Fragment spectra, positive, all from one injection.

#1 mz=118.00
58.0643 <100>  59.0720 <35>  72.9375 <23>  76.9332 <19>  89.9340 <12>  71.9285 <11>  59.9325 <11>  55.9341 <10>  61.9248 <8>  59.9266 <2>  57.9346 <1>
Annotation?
Likely inorganic or metal-containing ion. This scan alone may not settle the call. Eluted at 16.8 min.

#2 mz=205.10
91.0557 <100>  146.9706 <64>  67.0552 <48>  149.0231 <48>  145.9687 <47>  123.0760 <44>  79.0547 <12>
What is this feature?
Small ions: 79.0547 C6H7+. Eluted at 16.8 min.

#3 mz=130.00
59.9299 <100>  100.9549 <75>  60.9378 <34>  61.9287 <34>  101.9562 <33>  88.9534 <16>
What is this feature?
Likely inorganic or metal-containing ion. Eluted at 16.8 min.

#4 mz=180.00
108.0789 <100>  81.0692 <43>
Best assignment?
Likely inorganic or metal-containing ion. This scan alone may not settle the call. Eluted at 16.8 min.

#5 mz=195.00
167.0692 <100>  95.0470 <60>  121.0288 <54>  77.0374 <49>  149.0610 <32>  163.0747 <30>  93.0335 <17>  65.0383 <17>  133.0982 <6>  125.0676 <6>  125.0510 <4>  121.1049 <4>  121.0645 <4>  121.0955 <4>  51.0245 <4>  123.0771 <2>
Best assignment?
No annotation. Eluted at 16.8 min.

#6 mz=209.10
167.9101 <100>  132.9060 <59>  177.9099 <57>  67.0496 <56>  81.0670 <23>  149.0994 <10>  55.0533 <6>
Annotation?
Likely inorganic or metal-containing ion. This scan alone may not settle the call. Eluted at 16.8 min.

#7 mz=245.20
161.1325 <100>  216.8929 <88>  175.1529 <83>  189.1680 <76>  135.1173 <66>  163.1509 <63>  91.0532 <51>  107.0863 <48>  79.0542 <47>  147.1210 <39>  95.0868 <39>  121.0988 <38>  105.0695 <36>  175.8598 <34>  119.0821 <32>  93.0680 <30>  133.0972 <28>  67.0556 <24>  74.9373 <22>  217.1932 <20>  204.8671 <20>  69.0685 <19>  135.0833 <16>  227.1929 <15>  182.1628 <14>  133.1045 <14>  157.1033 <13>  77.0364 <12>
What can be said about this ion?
Likely inorganic or metal-containing ion. This scan alone may not settle the call. Eluted at 16.8 min.

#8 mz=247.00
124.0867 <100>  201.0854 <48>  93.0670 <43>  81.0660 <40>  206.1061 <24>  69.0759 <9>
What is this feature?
Likely inorganic or metal-containing ion. This scan alone may not settle the call. Eluted at 16.8 min.

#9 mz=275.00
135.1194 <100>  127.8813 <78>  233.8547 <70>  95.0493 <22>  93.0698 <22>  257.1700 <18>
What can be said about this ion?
Likely inorganic or metal-containing ion. This scan alone may not settle the call. Eluted at 16.8 min.

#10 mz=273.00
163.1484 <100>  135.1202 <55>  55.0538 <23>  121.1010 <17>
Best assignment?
Likely inorganic or metal-containing ion. This scan alone may not settle the call. Eluted at 16.8 min.

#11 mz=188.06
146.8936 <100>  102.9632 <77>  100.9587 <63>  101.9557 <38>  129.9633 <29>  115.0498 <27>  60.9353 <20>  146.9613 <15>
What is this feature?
Likely inorganic or metal-containing ion. Eluted at 16.8 min.

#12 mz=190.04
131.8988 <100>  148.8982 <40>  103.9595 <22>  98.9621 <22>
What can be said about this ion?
Likely inorganic or metal-containing ion. This scan alone may not settle the call. Eluted at 16.8 min.

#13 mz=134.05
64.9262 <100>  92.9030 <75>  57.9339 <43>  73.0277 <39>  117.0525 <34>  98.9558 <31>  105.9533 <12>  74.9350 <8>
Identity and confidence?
Likely inorganic or metal-containing ion. Eluted at 16.8 min.

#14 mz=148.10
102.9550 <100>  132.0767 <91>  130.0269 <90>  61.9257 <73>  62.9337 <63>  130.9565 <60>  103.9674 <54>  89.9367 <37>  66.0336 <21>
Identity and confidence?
Likely inorganic or metal-containing ion. Eluted at 16.8 min.

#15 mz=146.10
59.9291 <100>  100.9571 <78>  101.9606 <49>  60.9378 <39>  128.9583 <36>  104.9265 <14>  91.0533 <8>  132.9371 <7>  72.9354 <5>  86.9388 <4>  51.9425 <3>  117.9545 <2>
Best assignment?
Likely inorganic or metal-containing ion. Eluted at 16.8 min.

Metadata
Organism or sample type: Mus musculus
Mass spectrometer: ABI Sciex 5600 TripleTOF
Preparation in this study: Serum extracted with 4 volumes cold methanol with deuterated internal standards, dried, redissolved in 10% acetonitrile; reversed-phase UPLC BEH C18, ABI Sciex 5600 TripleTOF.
Sample metadata: genotype: Ahr knockout (Ahr-/-); material: serum; treatment: none (chow diet); chromatography: Reversed phase; ACQUITY UPLC BEH C18 (100 x 2.1mm,1.7um)
Title: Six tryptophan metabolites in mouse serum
